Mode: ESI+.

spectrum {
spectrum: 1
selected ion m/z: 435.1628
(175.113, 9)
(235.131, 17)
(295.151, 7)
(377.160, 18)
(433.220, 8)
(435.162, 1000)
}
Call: Best ion formula, uncertain: C20H28NaO9+. This scan alone may not settle the call. Confidence 0.79. Retention time: 4.1 min.
Peak assignments: 235.131 C12H20NaO3+; 295.151 C14H24NaO5+; 377.160 C20H25O7+ (loss of H3NaO2); 435.162 C20H28NaO9+ precursor

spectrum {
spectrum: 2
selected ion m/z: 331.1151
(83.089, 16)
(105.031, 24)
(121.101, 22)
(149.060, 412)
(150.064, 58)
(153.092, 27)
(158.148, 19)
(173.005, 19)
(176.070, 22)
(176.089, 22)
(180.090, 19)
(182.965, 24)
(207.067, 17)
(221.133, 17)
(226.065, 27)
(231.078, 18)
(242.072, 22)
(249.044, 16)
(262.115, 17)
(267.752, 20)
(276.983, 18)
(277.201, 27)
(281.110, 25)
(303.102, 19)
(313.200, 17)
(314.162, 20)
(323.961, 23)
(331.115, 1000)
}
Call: Best ion formula, uncertain: C16H20NaO6+. Confidence 0.83. Retention time: 4.1 min.
Peak assignments: 105.031 C5H6NaO+; 121.101 C9H13+; 149.060 C9H9O2+; 173.005 C4H6NaO6+; 331.115 C16H20NaO6+ precursor

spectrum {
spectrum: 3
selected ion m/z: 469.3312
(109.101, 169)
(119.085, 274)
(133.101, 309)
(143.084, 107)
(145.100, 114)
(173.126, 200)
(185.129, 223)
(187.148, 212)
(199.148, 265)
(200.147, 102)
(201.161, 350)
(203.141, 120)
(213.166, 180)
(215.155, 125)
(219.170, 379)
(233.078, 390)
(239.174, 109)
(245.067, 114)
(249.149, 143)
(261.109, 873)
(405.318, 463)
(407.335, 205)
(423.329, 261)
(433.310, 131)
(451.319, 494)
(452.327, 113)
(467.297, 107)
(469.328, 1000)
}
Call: The ion is C30H45O4+. Retention time: 4.2 min.

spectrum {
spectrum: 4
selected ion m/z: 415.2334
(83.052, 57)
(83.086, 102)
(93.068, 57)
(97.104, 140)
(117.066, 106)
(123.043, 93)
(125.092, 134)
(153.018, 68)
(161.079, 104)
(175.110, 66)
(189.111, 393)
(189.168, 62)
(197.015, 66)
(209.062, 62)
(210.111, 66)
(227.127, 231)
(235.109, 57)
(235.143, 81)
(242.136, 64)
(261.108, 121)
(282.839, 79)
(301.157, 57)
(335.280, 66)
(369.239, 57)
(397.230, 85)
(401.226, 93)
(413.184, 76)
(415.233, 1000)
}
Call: The ion is C21H35O8+. This scan alone may not settle the call. Retention time: 4.2 min.

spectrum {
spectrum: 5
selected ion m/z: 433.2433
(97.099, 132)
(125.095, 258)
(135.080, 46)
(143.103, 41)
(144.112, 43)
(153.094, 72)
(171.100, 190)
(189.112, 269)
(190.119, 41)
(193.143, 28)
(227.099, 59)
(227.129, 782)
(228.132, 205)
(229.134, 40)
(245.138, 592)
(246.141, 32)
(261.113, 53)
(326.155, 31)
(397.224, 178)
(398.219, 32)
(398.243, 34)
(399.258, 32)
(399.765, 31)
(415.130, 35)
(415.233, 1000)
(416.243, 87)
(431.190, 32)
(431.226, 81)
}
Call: Best ion formula, uncertain: C21H37O9+. Retention time: 4.2 min.
Peak assignments: 125.095 C8H13O+; 135.080 C9H11O+; 171.100 C9H15O3+; 189.112 C9H17O4+; 245.138 C12H21O5+; 415.233 C21H35O8+ (loss of H2O)

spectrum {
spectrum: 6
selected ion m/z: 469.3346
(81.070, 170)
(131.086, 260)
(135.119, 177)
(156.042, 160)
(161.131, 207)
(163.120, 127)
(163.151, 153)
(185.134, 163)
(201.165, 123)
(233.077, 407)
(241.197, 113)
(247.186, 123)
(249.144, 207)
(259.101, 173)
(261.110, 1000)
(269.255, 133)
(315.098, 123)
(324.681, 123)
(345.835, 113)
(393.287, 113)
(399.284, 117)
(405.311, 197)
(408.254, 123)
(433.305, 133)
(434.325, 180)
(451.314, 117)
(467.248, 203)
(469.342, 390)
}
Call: Low-mass fragments fit 161.131 C12H17+, 131.086 C10H11+, 81.070 C6H9+. Retention time: 4.2 min.

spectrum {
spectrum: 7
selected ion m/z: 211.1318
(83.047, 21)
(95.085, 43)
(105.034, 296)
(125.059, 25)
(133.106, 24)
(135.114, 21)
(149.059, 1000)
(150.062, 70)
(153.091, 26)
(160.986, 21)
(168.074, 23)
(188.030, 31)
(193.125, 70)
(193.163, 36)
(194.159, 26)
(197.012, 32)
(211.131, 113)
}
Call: Ion C12H19O3+, likely [M+H]+ of C12H18O3; structure open. This scan alone may not settle the call. Confidence 0.90. Retention time: 4.3 min.
Peak assignments: 95.085 C7H11+; 149.059 C9H9O2+ (loss of C3H10O); 211.131 C12H19O3+ precursor

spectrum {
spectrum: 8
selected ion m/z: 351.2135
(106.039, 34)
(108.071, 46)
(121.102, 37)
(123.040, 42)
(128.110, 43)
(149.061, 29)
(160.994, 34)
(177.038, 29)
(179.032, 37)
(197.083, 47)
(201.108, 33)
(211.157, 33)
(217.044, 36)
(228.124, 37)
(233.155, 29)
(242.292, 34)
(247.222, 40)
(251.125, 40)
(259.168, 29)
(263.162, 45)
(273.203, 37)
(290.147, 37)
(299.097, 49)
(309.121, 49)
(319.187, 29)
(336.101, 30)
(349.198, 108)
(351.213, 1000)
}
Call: Best ion formula, uncertain: C18H32NaO5+. Another ion of the same compound would help confirm this. Retention time: 4.3 min.

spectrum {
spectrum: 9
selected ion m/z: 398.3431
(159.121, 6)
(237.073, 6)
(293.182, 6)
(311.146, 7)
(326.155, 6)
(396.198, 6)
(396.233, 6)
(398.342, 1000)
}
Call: Best ion formula, uncertain: C27H44NO+. Retention time: 4.3 min.

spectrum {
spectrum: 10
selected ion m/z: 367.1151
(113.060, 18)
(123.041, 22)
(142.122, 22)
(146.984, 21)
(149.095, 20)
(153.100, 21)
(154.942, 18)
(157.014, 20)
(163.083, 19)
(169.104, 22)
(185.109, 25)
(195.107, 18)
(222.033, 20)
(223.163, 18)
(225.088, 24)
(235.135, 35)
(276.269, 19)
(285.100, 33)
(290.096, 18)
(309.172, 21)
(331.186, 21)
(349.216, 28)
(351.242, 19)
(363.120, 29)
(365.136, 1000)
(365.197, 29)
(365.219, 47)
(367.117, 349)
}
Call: Best ion formula, uncertain: C19H20NaO6+. This scan alone may not settle the call. Some main peaks are unassigned, so the spectrum may be mixed. Retention time: 4.3 min.

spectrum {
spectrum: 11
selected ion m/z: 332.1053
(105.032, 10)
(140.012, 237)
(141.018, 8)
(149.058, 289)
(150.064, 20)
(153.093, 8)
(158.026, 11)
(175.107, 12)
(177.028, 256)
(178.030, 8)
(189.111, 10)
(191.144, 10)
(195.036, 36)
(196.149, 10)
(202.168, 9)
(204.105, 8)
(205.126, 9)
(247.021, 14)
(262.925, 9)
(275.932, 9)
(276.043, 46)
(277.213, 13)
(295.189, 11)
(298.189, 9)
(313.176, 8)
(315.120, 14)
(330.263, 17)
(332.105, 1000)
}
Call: Best ion formula, uncertain: C18H19ClNO3+. This scan alone may not settle the call. Retention time: 4.3 min.

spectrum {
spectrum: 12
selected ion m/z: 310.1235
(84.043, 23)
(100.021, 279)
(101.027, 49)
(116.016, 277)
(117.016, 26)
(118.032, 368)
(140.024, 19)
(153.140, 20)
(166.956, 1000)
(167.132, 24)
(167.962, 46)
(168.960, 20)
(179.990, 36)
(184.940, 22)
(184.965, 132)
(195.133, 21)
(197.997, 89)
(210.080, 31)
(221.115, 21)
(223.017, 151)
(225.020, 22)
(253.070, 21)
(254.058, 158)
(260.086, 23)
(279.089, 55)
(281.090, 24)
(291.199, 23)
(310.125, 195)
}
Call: Ion C12H25NO4PS+, likely [M+H]+ of C12H24NO4PS; structure open. Confidence 0.81. Retention time: 4.3 min.
Peak assignments: 100.021 C4H6NS+; 116.016 C4H6NOS+; 118.032 C4H8NOS+; 166.956 C3H4O4PS+; 223.017 C7H12O4PS+ (loss of C5H13N); 310.125 C12H25NO4PS+ precursor

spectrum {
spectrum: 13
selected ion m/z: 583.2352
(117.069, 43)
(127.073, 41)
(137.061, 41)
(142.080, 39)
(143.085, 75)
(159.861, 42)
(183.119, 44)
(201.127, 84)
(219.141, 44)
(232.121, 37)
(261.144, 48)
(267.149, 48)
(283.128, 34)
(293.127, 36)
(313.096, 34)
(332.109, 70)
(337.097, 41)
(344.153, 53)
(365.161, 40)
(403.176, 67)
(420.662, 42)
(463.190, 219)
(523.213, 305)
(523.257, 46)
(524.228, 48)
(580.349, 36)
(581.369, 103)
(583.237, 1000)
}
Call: Best ion formula, uncertain: C26H40NaO13+. This scan alone may not settle the call. Retention time: 4.3 min.

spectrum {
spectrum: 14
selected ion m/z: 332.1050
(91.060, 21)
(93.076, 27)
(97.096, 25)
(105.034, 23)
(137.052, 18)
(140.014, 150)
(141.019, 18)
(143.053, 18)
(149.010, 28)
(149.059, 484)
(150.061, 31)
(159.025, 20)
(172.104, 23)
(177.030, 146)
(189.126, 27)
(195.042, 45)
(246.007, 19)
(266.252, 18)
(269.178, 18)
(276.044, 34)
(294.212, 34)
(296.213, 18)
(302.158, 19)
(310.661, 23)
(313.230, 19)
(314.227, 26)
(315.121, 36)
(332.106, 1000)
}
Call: Best ion formula, uncertain: C18H19ClNO3+. This scan alone may not settle the call. Confidence 0.77. Retention time: 4.4 min.
Peak assignments: 105.034 C7H5O+; 149.059 C9H9O2+; 332.106 C18H19ClNO3+ precursor

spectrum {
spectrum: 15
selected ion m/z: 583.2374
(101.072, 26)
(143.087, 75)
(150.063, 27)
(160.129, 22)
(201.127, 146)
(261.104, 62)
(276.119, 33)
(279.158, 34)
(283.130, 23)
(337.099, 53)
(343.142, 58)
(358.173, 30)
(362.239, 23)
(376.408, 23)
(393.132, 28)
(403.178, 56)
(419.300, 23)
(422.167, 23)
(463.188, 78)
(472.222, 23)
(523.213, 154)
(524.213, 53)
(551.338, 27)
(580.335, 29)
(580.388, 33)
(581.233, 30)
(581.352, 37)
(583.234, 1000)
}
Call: The ion is C26H40NaO13+. This scan alone may not settle the call. Retention time: 4.4 min.

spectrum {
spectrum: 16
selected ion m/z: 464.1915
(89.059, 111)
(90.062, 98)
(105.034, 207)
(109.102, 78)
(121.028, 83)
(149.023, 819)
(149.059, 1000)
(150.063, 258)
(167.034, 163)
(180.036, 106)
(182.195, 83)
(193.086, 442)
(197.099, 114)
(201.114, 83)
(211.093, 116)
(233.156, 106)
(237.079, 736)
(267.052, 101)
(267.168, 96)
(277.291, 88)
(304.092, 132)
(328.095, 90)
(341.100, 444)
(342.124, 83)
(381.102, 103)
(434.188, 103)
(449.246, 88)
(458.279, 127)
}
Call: Best ion formula, uncertain: C23H30NO9+. Confidence 0.59. Retention time: 4.5 min.
Peak assignments: 89.059 C4H9O2+; 105.034 C7H5O+; 109.102 C8H13+; 121.028 C7H5O2+; 149.023 C8H5O3+; 149.059 C9H9O2+; 167.034 C8H7O4+; 193.086 C11H13O3+; 237.079 C15H11NO2+•; 304.092 C16H16O6+•

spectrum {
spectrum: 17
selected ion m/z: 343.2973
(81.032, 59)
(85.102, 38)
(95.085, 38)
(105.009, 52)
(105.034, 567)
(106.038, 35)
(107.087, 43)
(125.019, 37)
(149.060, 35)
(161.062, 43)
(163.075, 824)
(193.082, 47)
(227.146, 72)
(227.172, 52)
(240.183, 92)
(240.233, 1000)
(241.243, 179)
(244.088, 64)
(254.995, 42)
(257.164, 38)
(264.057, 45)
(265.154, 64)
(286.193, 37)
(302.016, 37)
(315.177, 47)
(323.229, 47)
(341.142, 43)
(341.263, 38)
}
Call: Best ion formula, uncertain: C19H39N2O3+. This scan alone may not settle the call. Confidence 0.87. Retention time: 4.5 min.
Peak assignments: 105.034 C7H5O+; 163.075 C10H11O2+

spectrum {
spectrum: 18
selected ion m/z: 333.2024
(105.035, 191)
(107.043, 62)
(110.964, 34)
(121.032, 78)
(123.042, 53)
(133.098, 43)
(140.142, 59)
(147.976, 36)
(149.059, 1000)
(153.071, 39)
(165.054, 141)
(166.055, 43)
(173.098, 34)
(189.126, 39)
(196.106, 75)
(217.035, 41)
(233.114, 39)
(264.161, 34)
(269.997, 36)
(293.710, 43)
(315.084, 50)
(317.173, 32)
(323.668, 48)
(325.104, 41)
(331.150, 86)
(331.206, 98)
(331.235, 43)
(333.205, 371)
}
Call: Best ion formula, uncertain: C18H30NaO4+. Another ion of the same compound would help confirm this. Confidence 0.56. Retention time: 4.5 min.
Peak assignments: 123.042 C5H8NaO2+; 149.059 C9H9O2+; 165.054 C9H9O3+; 333.205 C18H30NaO4+ precursor

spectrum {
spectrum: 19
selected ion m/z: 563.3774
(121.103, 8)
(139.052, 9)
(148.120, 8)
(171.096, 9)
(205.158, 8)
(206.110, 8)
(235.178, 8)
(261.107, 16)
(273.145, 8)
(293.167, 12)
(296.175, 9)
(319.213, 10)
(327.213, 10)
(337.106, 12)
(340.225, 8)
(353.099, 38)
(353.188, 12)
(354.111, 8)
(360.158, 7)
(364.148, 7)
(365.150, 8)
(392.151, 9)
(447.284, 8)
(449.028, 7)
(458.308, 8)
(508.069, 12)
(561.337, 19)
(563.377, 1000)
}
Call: Best ion formula, uncertain: C27H56NaO10+. Another ion of the same compound would help confirm this. Retention time: 4.6 min.

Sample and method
Source: Homo sapiens
Acquired on: maXis
Preparation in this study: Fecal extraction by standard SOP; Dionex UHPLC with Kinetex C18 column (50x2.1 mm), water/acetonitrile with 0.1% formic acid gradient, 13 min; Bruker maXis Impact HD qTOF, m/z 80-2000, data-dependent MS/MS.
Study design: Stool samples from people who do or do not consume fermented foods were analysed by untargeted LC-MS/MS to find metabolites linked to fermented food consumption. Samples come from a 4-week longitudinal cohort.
Material: feces
Dataset: Danone fermentation study
Tags: fecal, fermentation, fermented foods
